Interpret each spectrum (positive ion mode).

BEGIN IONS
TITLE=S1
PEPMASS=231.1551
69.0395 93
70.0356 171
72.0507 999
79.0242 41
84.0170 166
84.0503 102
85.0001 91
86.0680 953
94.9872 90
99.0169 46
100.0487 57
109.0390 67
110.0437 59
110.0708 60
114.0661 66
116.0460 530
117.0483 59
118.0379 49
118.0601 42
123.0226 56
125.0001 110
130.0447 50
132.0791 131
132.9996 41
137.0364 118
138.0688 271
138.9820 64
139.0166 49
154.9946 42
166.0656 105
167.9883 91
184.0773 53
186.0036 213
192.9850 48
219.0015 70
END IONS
Small ions: 114.0661 C4H8N3O+, 110.0708 C5H8N3+. Observed at 1.0 min.

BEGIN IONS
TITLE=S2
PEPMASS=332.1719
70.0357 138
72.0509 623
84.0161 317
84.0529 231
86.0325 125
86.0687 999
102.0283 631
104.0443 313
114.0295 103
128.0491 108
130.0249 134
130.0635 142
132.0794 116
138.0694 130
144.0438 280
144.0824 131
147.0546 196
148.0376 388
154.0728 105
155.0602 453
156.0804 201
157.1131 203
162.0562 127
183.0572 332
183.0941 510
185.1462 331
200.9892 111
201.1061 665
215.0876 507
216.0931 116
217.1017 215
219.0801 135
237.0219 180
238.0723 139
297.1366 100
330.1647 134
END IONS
Small ions: 156.0804 C11H10N+, 128.0491 C9H6N+. Observed at 1.0 min.

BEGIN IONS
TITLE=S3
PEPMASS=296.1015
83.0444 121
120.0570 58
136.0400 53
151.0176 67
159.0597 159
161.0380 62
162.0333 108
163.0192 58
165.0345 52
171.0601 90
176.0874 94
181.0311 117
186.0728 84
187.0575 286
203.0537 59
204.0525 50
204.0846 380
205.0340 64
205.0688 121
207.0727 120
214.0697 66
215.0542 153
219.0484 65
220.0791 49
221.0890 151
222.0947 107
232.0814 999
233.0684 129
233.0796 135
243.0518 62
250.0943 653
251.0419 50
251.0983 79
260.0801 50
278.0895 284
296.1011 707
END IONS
Neutral losses: H2O to 278.0895, CH2O2 to 250.0943. Observed at 1.0 min.

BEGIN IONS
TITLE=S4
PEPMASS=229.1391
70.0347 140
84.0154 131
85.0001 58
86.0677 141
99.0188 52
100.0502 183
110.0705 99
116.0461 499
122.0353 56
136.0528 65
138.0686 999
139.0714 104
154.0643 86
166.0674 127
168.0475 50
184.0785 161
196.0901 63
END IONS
Small ions: 110.0705 C5H8N3+, 100.0502 C3H6N3O+. Observed at 1.1 min.

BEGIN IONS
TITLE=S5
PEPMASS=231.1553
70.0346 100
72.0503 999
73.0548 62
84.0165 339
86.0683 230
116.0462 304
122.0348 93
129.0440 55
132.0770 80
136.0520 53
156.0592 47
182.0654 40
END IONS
Unknown. Observed at 1.3 min.

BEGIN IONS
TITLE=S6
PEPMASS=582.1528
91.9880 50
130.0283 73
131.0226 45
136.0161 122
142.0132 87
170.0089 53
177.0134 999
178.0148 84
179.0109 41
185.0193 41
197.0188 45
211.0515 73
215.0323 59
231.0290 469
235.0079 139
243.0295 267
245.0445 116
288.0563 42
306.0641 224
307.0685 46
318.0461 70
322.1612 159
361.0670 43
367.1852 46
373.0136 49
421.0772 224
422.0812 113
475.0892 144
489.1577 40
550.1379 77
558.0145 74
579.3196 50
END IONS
Small ions: 170.0089 C6H4NO5+, 142.0132 C5H4NO4+. Observed at 1.4 min.

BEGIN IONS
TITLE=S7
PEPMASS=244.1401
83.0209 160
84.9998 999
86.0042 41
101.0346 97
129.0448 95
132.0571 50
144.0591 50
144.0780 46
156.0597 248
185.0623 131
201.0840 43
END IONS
Small ions: 101.0346 C3H5N2O2+. Observed at 1.6 min.

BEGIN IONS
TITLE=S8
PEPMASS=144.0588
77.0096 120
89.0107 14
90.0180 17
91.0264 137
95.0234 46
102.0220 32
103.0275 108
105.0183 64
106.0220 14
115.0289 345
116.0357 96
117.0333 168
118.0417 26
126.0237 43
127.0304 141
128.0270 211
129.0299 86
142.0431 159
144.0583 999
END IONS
Unassigned. Observed at 1.8 min.

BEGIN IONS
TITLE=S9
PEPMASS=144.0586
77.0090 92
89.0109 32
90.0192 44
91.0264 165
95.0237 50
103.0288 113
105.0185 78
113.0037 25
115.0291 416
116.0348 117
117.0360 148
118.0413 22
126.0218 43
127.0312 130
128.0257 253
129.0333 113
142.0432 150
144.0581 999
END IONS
Neutral losses: NH3 to 127.0312. Observed at 1.8 min.

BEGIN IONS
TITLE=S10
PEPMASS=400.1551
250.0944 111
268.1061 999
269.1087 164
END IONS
Tentative formulas, best first: C17H26N3O6S+ (100% of fragment height). Observed at 1.9 min.

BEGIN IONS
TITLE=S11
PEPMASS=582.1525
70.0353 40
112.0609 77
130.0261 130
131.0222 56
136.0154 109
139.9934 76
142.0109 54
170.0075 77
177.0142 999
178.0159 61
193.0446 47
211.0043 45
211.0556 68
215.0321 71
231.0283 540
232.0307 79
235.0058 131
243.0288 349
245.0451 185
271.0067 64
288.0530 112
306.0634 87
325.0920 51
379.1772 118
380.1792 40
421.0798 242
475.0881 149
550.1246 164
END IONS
Neutral losses: CH4O to 550.1246. Small ions: 170.0075 C6H4NO5+. Observed at 2.0 min.

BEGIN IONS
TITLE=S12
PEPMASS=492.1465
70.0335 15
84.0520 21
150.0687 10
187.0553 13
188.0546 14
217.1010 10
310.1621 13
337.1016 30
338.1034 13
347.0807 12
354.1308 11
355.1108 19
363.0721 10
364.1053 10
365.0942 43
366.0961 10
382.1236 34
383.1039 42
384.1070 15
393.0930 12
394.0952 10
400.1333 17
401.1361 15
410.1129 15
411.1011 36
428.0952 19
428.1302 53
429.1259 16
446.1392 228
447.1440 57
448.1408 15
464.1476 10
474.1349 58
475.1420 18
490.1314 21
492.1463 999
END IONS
Neutral losses: H2O to 474.1349, CH2O2 to 446.1392, CH2O2 + H2O to 428.1302. Observed at 2.1 min.

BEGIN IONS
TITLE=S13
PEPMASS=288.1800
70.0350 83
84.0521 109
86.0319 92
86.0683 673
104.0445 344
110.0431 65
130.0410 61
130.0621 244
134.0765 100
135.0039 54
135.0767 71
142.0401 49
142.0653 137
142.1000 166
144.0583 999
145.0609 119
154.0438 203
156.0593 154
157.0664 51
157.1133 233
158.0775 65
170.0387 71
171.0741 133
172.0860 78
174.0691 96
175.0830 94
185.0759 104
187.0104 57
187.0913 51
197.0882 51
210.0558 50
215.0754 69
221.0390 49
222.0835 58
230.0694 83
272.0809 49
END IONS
Small ions: 172.0860 C10H10N3+, 142.0653 C10H8N+. Observed at 2.1 min.

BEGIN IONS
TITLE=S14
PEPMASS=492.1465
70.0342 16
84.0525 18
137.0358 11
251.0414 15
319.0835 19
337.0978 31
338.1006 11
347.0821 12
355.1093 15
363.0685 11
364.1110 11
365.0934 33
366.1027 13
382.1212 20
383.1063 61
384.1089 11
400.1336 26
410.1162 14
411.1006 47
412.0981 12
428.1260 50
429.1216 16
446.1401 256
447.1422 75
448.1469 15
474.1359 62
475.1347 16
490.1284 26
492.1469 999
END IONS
Neutral losses: H2O to 474.1359, CH2O2 to 446.1401. Observed at 2.1 min.

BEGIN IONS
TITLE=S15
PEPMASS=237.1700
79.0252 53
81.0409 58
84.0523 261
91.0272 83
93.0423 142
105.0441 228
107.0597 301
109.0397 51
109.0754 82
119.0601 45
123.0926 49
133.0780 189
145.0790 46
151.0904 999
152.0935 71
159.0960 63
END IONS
Small ions: 109.0754 C6H9N2+, 109.0397 C5H5N2O+, 107.0597 C6H7N2+, 105.0441 C6H5N2+. Observed at 2.2 min.

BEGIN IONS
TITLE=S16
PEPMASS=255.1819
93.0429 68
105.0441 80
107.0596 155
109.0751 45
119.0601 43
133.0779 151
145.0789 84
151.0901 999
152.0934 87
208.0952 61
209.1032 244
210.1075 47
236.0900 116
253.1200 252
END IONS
Small ions: 107.0596 C6H7N2+, 105.0441 C6H5N2+. Observed at 2.2 min.

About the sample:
Organism: Fistulina hepatica
Instrument: impact HD
Extract: methanol
Material: mushroom fruiting body tissue
Setting: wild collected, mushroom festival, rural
Data set: Mount Pisgah Mushrooms 2019 Samples
Keywords: Mushrooms, Mount Pisgah
Repository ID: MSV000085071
